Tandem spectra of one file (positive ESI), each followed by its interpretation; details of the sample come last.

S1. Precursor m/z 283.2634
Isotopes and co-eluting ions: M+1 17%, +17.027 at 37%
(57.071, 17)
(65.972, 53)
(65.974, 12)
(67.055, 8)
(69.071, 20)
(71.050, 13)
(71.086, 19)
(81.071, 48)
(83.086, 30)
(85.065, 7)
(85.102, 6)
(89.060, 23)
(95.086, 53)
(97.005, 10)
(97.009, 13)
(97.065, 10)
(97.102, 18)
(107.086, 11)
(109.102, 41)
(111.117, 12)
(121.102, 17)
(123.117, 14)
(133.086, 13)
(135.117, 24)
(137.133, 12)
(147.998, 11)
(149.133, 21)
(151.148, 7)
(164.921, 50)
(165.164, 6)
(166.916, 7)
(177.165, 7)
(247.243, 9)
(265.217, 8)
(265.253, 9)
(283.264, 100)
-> C18H35O2+; most likely C18H34O2 as [M+H]+. No structure assigned. (p = 0.90). Elutes at 5.7 min. Collision energy 27.5.
Assigned peaks: m/z 283.264 precursor | m/z 265.253 C18H33O+ | m/z 247.243 C18H31+ | m/z 165.164 C12H21+ | m/z 151.148 C11H19+ | m/z 149.133 C11H17+ | m/z 137.133 C10H17+ | m/z 135.117 C10H15+ | m/z 123.117 C9H15+ | m/z 121.102 C9H13+ | m/z 111.117 C8H15+ | m/z 109.102 C8H13+ | m/z 107.086 C8H11+ | m/z 97.102 C7H13+ | m/z 97.065 C6H9O+ | m/z 95.086 C7H11+ | m/z 85.102 C6H13+ | m/z 85.065 C5H9O+ | m/z 83.086 C6H11+ | m/z 81.071 C6H9+ | m/z 71.086 C5H11+ | m/z 71.050 C4H7O+ | m/z 69.071 C5H9+ | m/z 67.055 C5H7+ | m/z 57.071 C4H9+

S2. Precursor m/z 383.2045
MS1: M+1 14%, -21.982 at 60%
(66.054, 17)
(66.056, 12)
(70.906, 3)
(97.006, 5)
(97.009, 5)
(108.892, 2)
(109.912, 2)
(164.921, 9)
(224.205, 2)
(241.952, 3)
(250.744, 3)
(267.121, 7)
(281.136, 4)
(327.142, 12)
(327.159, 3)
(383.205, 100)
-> The ion is C18H32NaO7+. Elutes at 5.7 min. Collision energy 27.5.

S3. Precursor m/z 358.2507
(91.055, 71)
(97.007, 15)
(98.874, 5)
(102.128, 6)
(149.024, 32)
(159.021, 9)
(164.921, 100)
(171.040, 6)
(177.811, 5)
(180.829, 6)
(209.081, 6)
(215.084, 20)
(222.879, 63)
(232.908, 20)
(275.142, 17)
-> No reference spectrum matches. No formula scored well. Small ions: 102.128 C6H16N+, 91.055 C7H7+. The spectrum may be mixed. Elutes at 5.7 min. Collision energy 27.5.

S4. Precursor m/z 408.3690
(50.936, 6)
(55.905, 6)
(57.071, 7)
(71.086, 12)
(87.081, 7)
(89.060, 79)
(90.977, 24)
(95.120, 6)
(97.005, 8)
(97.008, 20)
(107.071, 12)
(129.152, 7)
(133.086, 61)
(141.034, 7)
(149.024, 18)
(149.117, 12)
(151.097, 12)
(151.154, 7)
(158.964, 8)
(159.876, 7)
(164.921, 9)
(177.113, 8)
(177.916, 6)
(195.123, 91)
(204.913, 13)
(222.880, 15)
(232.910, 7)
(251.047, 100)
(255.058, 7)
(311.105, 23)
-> Ion formula probably C22H50NO5+. (p = 0.64) The spectrum may be mixed. Elutes at 5.7 min. Collision energy 27.5.
Ranked candidates for C22H46O5 [M+NH4]+: 39% 2-[2-[2-(2-tetradecoxyethoxy)ethoxy]ethoxy]ethanol, CCCCCCCCCCCCCCOCCOCCOCCOCCO | 3% CCCCCCCCCCCCC(C)OCCOCCOCCOCCO (in silico) | 58% something else
Assigned peaks: m/z 195.123 C8H19O5+ | m/z 151.097 C6H15O4+ | m/z 149.117 C7H17O3+ | m/z 107.071 C4H11O3+ | m/z 87.081 C5H11O+ | m/z 71.086 C5H11+ | m/z 57.071 C4H9+

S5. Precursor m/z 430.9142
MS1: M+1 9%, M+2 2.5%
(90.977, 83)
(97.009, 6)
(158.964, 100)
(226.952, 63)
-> Reads as salt cluster ion (C6H6O12Na7+). (p = 0.84). Elutes at 5.7 min. Collision energy 27.5.

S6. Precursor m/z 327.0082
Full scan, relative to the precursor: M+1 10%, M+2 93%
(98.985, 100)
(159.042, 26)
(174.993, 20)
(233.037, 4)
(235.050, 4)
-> Ion formula probably C9H19Cl3O4P+. Elutes at 5.7 min. Collision energy 27.5.

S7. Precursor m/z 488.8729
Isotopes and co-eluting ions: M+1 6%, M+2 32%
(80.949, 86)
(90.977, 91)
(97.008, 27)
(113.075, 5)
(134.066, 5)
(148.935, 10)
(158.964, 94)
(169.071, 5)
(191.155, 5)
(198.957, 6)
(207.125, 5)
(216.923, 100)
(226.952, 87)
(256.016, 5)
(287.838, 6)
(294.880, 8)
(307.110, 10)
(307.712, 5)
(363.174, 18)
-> Reads as inorganic or metal-containing ion. (p = 0.80). Elutes at 5.7 min. Collision energy 27.5.

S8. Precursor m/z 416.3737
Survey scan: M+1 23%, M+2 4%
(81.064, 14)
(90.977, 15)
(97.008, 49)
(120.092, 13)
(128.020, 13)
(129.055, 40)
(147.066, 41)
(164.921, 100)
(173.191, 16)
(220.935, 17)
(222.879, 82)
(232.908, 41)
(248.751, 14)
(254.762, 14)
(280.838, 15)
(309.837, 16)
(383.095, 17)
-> Ion formula probably C24H50NO4+. This scan alone may not settle the call. Much of the strong signal is not assigned to this ion. Elutes at 5.7 min. Collision energy 27.5.

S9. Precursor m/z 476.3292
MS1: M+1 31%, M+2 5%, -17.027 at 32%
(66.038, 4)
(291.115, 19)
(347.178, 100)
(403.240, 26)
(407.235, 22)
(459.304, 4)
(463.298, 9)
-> [M+NH4]+ of C28H43O3P; best candidate, uncertain: bis(2,4-ditert-butylphenyl) hydrogen phosphite, CC(C)(C)c1ccc(OP(O)Oc2ccc(C(C)(C)C)cc2C(C)(C)C)c(C(C)(C)C)c1. Class: Benzene and substituted derivatives. (p = 0.57). Elutes at 5.7 min. Collision energy 27.5.
Ranked candidates for C28H43O3P [M+NH4]+: 57% bis(2,4-ditert-butylphenyl) hydrogen phosphite, CC(C)(C)c1ccc(OP(O)Oc2ccc(C(C)(C)C)cc2C(C)(C)C)c(C(C)(C)C)c1 | 43% something else
Assigned peaks: m/z 459.304 C28H44O3P+ | m/z 403.240 C24H36O3P+ | m/z 347.178 C20H28O3P+ | m/z 291.115 C16H20O3P+

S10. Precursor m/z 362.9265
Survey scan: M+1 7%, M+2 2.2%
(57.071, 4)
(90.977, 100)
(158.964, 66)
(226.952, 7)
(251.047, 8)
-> Reads as salt cluster ion (C5H5O10Na6+). (p = 0.94). Elutes at 5.7 min. Collision energy 27.5.

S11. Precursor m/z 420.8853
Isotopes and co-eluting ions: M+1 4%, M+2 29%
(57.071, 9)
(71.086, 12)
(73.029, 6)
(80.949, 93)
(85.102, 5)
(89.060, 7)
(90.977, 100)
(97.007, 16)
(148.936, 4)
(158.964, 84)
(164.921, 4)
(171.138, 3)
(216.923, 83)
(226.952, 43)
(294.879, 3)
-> Reads as inorganic or metal-containing ion. (p = 0.80). Elutes at 5.7 min. Collision energy 27.5.

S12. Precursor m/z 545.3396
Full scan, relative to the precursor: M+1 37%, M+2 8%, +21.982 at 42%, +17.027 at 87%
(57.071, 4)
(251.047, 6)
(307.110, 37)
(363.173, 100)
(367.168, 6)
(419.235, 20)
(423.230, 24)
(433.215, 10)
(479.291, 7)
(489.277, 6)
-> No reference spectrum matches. Candidate ion formulas, none certain: C32H50O5P+ (score 0.87, explains 77%). If right, neutral C32H49O5P, [M+H]+. Assuming C32H50O5P+: fragments: 489.277 C28H42O5P+, 433.215 C24H34O5P+, 423.230 C23H36O5P+, 419.235 C24H36O4P+, 367.168 C19H28O5P+, 363.173 C20H28O4P+, 307.110 C16H20O4P+, 251.047 C12H12O4P+. Elutes at 5.7 min. Collision energy 27.5.

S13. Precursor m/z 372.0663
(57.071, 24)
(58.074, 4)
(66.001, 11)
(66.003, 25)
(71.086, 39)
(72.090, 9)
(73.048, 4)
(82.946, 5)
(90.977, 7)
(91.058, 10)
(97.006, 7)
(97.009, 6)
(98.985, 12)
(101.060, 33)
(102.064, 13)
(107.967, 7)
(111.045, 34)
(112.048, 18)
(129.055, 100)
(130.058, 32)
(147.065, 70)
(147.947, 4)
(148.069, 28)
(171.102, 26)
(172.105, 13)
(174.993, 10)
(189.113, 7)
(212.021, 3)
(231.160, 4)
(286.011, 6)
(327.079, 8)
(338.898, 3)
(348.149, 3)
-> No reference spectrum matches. No formula scored well. Small ions: 171.102 C9H15O3+, 147.065 C6H11O4+, 129.055 C6H9O3+, 111.045 C6H7O2+, 101.060 C5H9O2+. The spectrum may be mixed. Elutes at 5.7 min. Collision energy 27.5.

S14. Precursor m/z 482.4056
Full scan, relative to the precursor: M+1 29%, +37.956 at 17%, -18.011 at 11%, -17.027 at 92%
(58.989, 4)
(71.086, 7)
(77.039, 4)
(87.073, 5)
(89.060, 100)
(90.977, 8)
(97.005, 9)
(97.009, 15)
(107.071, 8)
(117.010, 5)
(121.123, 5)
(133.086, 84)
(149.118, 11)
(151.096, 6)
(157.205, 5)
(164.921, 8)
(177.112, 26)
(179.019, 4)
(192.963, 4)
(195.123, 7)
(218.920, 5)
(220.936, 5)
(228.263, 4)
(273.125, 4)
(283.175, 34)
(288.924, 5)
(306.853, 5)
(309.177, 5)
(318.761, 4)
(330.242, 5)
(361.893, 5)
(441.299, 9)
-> C25H56NO7+; most likely C25H52O7 as [M+NH4]+. No structure assigned. (p = 0.87). Elutes at 5.8 min. Collision energy 27.5.
Ranked candidates for C25H52O7 [M+NH4]+: 27% CCCCCCCCCCCCCOCCOCCOCCOCCOCCOCCO | 8% CCCCCCCCCCCC(C)OCCOCCOCCOCCOCCOCCO (in silico) | 65% something else
Assigned peaks: m/z 283.175 C12H27O7+ | m/z 195.123 C8H19O5+ | m/z 151.096 C6H15O4+ | m/z 149.118 C7H17O3+ | m/z 107.071 C4H11O3+ | m/z 71.086 C5H11+

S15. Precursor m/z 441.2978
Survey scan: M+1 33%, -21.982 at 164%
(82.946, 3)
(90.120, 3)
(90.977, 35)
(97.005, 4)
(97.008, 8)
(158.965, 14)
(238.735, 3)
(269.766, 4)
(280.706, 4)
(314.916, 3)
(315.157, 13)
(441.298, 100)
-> The ion is C26H42NaO4+. Elutes at 5.8 min. Collision energy 27.5.

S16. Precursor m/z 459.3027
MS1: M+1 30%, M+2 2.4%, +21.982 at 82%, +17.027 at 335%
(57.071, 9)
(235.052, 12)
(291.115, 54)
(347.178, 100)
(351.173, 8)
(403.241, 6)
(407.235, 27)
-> [M+H]+ of C28H43O3P; best candidate, uncertain: bis(2,4-ditert-butylphenyl) hydrogen phosphite, CC(C)(C)c1ccc(OP(O)Oc2ccc(C(C)(C)C)cc2C(C)(C)C)c(C(C)(C)C)c1. (p = 0.60). Elutes at 5.8 min. Collision energy 27.5.
Ranked candidates for C28H43O3P [M+H]+: 60% bis(2,4-ditert-butylphenyl) hydrogen phosphite, CC(C)(C)c1ccc(OP(O)Oc2ccc(C(C)(C)C)cc2C(C)(C)C)c(C(C)(C)C)c1 | 40% something else
Assigned peaks: m/z 403.241 C24H36O3P+ | m/z 347.178 C20H28O3P+ | m/z 291.115 C16H20O3P+ | m/z 235.052 C12H12O3P+ | m/z 57.071 C4H9+

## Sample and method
Species: Homo sapiens
Acquired on: Thermo Q Exactive Orbitrap
This injection: method: ACN phase; reversed phase C18; positive mode; treatment: adipogenic differentiation cocktail; time: day 6; strain: TERT-hWA; material: Adipocyte spheroids; extract: ACN phase
Study: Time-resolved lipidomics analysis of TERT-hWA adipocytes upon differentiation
